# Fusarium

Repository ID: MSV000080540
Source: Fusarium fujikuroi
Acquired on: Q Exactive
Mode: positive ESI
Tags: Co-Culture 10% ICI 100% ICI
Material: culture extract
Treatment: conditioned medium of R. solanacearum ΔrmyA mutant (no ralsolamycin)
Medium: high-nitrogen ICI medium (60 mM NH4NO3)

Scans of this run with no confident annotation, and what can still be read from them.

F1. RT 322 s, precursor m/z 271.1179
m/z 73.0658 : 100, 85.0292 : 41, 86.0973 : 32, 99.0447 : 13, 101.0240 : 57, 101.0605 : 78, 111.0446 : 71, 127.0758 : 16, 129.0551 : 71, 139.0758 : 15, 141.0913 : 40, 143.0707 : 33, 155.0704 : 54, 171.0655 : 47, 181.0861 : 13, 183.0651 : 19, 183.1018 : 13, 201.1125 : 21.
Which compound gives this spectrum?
Precursor loses C5H8O4 to 139.0758. By mass alone: 101.0605 C5H9O2+, 101.0240 C4H5O3+, 99.0447 C5H7O2+, 86.0973 C5H12N+, 85.0292 C4H5O2+, 73.0658 C4H9O+. Possible markers: 86.0973 (leucine or isoleucine immonium). Formula: undetermined. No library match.

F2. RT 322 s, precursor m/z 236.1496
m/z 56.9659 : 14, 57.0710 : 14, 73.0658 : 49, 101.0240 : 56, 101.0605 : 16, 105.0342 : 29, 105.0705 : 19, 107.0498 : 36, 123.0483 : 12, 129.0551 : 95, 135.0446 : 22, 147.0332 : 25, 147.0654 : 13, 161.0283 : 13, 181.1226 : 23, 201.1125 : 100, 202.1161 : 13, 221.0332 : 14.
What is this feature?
Precursor loses H2O + NH3 to 201.1125. By mass alone: 101.0605 C5H9O2+, 73.0658 C4H9O+, 57.0710 C4H9+. Formula candidates: C10H22NO5+ (61% of fragment height). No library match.

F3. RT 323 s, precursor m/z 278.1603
m/z 73.0658 : 14 [C4H9O+], 101.0604 : 3, 107.0497 : 2, 111.0808 : 3, 115.0758 : 100 [C6H11O2+], 116.0791 : 7, 117.0549 : 4, 121.0652 : 13 [C8H9O+], 129.0552 : 3, 143.0706 : 8, 146.0274 : 3, 148.0758 : 4, 149.0235 : 3, 171.1016 : 2, 179.0700 : 2, 220.0972 : 2, 232.0969 : 2.
Which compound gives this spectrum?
Tentative composition C12H24NO6+. This ion alone may not settle the call. Estimated probability 0.70.

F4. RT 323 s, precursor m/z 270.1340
m/z 73.0658 : 100 [C4H9O+], 101.0241 : 13 [C4H5O3+], 101.0604 : 45 [C5H9O2+], 107.0497 : 29 [C7H7O+], 109.0290 : 13 [C6H5O2+], 111.0445 : 55 [C6H7O2+], 129.0551 : 26 [C6H9O3+], 135.0445 : 25 [C8H7O2+], 135.0808 : 16 [C9H11O+], 139.0757 : 47 [C8H11O2+], 141.0912 : 15 [C8H13O2+], 143.0705 : 23, 155.0703 : 92 [C8H11O3+], 171.0653 : 47 [C8H11O4+ (C5H9NO lost)], 181.0862 : 39 [C10H13O3+ (C3H7NO2 lost)], 197.0811 : 19 [C10H13O4+ (C3H7NO lost)], 207.1020 : 19 [C12H15O3+ (CH5NO2 lost)], 268.1523 : 14.
Identity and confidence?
Tentative composition C13H20NO5+. Estimated probability 0.77.

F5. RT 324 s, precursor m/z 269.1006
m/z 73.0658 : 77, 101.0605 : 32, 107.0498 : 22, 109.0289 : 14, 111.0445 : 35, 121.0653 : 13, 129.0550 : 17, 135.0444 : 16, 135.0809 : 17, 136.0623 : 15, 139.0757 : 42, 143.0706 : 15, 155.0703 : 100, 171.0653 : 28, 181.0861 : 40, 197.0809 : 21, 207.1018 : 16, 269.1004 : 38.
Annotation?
By mass alone: 101.0605 C5H9O2+, 73.0658 C4H9O+. Formula: undetermined. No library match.

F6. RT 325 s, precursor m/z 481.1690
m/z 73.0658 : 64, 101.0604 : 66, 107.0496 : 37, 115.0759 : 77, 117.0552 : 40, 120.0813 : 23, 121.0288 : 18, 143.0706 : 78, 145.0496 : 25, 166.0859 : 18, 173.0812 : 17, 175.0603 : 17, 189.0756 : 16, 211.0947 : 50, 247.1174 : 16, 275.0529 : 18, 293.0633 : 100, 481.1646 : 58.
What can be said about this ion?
By mass alone: 120.0813 C8H10N+, 117.0552 C5H9O3+, 101.0604 C5H9O2+, 73.0658 C4H9O+. Possible markers: 120.0813 (phenylalanine immonium). Formula: undetermined. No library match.

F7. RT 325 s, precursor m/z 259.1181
m/z 57.0346 : 6 [C3H5O+], 71.0138 : 2, 71.0501 : 3, 73.0658 : 18 [C4H9O+], 86.0608 : 3, 87.0449 : 3, 99.0447 : 2, 101.0605 : 20 [C5H9O2+], 115.0394 : 5 [C5H7O3+], 115.0758 : 100 [C6H11O2+], 116.0792 : 7, 117.0549 : 3, 120.0813 : 8, 131.0343 : 2, 143.0708 : 3, 145.0498 : 53 [C6H9O4+], 146.0528 : 3, 159.0653 : 24 [C7H11O4+].
Identity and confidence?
Tentative composition C12H19O6+. This ion alone may not settle the call. Estimated probability 0.83.

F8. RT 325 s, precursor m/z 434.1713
m/z 73.0658 : 40 [C4H9O+], 101.0604 : 29 [C5H9O2+], 107.0498 : 58 [C7H7O+], 115.0758 : 35 [C6H11O2+], 130.0656 : 91 [C9H8N+], 143.0708 : 55, 145.0500 : 17 [C6H9O4+], 201.0760 : 19 [C9H13O5+], 222.0915 : 100 [C15H12NO+], 223.0950 : 17, 234.0911 : 19 [C16H12NO+], 236.1070 : 37 [C16H14NO+], 273.1335 : 17, 282.1238 : 57 [C16H16N3O2+], 284.1394 : 81 [C16H18N3O2+], 285.1425 : 20, 294.1236 : 17 [C17H16N3O2+], 388.1656 : 42 [C23H22N3O3+ (CH2O2 lost)].
Which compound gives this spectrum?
Ion C24H24N3O5+, likely [M+H]+ of C24H23N3O5; structure open. Estimated probability 0.86.
